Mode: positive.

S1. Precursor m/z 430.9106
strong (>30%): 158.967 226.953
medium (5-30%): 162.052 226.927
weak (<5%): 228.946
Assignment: Reads as inorganic or metal-containing ion. RT = 583 s

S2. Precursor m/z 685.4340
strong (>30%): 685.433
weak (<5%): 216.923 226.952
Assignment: Composition C42H63NaO4P+; not identified further. Another ion of the same compound would help confirm this. RT = 588 s

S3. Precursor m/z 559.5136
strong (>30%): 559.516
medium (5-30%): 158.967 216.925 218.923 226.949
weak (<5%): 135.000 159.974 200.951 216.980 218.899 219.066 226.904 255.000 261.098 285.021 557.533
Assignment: Reads as inorganic or metal-containing ion. RT = 592 s

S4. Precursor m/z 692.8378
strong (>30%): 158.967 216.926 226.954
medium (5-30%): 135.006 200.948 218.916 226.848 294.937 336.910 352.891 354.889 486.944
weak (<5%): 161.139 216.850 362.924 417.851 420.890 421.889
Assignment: Reads as inorganic or metal-containing ion. RT = 596 s

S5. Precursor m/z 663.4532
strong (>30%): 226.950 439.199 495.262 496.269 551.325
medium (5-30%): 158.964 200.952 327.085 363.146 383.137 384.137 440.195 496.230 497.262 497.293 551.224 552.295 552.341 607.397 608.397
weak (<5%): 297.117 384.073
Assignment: Ion C42H64O4P+, likely [M+H]+ of C42H63O4P; structure open. Likely class: Organic phosphoric acids and derivatives. RT = 589 s.
Ranked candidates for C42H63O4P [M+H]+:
- Tris(2,4-di-tert-butylphenyl)phosphate, CC(C)(C)c1ccc(OP(=O)(Oc2ccc(C(C)(C)C)cc2C(C)(C)C)Oc2ccc(C(C)(C)C)cc2C(C)(C)C)c(C(C)(C)C)c1 0.23
- tris(2,6-ditert-butylphenyl) phosphate, CC(C)(C)c1cccc(C(C)(C)C)c1OP(=O)(Oc1c(C(C)(C)C)cccc1C(C)(C)C)Oc1c(C(C)(C)C)cccc1C(C)(C)C 0.05
- tris(2,5-ditert-butylphenyl) phosphate, CC(C)(C)c1ccc(C(C)(C)C)c(OP(=O)(Oc2cc(C(C)(C)C)ccc2C(C)(C)C)Oc2cc(C(C)(C)C)ccc2C(C)(C)C)c1 0.04
- not listed 0.68
Fragment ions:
- m/z 551.325 C34H48O4P+ loss of C8H16
- m/z 495.262 C30H40O4P+ loss of C12H24
- m/z 439.199 C26H32O4P+
- m/z 383.137 C22H24O4P+

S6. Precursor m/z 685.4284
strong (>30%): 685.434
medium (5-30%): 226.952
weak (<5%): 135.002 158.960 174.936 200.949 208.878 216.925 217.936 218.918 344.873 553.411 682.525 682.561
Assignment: Composition C42H63NaO4P+; not identified further. Another ion of the same compound would help confirm this. RT = 586 s

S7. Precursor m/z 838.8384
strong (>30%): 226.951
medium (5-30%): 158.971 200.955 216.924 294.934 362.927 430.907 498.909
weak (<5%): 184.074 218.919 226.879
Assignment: Reads as salt cluster ion (C12H8O20F6Na11+). RT = 582 s

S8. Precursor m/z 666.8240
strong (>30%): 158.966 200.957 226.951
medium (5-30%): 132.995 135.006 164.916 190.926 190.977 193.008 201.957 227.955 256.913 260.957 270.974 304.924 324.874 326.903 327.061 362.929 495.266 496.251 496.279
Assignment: Reads as inorganic or metal-containing ion. RT = 593 s

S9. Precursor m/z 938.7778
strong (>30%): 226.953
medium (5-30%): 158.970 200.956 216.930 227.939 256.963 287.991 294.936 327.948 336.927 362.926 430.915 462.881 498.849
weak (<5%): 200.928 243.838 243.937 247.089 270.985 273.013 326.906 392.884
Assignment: Ion formula probably C57H105NNaO7+. Another ion of the same compound would help confirm this. Some main peaks are unassigned, so the spectrum may be mixed. RT = 604 s

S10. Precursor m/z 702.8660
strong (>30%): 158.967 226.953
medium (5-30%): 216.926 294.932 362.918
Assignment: Reads as salt cluster ion (C10O10F15Na6+). RT = 596 s

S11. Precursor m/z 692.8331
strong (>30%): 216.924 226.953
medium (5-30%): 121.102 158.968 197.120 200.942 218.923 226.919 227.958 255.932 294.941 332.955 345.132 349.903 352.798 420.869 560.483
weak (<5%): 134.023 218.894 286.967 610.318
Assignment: Reads as inorganic or metal-containing ion. RT = 562 s

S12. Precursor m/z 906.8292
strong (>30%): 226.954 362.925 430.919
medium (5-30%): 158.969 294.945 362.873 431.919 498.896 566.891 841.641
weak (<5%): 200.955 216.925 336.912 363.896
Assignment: Reads as salt cluster ion (C13H13O26Na14+). RT = 606 s

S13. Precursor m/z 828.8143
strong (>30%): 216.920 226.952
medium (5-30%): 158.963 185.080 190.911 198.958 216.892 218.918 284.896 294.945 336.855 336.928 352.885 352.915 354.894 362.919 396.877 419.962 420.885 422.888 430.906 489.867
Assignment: Reads as salt cluster ion (C11H11O22ClNa13+). RT = 570 s

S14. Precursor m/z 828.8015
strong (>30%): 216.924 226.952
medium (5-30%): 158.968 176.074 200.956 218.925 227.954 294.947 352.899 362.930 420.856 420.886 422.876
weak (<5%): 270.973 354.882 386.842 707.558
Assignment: Reads as salt cluster ion (C11H11O22ClNa13+). This scan alone may not settle the call. RT = 585 s

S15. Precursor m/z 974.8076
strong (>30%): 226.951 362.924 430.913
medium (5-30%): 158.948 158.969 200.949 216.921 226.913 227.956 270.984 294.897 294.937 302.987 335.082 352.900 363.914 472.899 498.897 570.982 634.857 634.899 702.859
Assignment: Reads as salt cluster ion (C14H14O28Na15+). RT = 603 s

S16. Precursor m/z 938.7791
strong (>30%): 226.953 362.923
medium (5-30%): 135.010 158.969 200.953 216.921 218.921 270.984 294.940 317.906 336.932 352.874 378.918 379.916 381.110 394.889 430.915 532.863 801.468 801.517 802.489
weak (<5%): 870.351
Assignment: Ion formula probably C57H105NNaO7+. Another ion of the same compound would help confirm this. Some main peaks are unassigned, so the spectrum may be mixed. RT = 569 s

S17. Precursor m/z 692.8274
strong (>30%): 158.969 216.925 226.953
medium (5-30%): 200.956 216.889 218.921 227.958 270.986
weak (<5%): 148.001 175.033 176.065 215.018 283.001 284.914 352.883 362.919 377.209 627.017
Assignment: Reads as inorganic or metal-containing ion. RT = 595 s

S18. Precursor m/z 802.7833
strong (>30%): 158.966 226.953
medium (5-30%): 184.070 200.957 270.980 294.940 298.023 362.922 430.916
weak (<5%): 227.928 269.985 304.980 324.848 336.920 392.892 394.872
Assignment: Reads as salt cluster ion (C9H13O20Cl2Na11K+). RT = 601 s

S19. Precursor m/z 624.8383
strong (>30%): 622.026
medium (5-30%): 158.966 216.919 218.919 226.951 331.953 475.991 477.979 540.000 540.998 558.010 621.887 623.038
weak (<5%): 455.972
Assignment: Reads as inorganic or metal-containing ion. This scan alone may not settle the call. RT = 560 s

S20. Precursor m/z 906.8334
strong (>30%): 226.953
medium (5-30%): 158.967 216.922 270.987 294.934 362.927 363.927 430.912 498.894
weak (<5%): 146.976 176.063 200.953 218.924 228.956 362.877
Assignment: Reads as salt cluster ion (C13H9O22F6Na12+). This scan alone may not settle the call. RT = 584 s

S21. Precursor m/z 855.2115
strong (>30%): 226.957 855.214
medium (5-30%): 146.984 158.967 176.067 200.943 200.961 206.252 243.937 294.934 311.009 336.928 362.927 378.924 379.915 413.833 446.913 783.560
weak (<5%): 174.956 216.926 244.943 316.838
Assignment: Ion formula probably C42H40NaO18+. This scan alone may not settle the call. RT = 557 s

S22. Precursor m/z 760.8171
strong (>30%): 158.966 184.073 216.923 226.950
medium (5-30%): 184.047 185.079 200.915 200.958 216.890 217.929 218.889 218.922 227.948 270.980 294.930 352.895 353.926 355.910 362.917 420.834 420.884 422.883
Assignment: Reads as salt cluster ion (C10H10O20ClNa12+). RT = 603 s

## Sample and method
Source given for the study: animalia
Instrument: maXis
Preparation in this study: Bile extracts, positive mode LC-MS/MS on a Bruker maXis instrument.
Material: bile
Method: positive mode LC-MS/MS, maXis
Title: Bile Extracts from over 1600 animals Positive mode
